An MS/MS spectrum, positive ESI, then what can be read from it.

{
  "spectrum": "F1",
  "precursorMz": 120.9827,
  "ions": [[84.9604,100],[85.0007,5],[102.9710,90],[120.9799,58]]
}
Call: Reads as inorganic or metal-containing ion. A better scan would help confirm this. Estimated probability 0.74. Elutes at 2.7 min.

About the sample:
MS platform: maXis
Run type: blank
Method: C18 reverse phase, ESI positive, maXis
Dataset: Shiseido skin samples
Tags: skin, beauty products
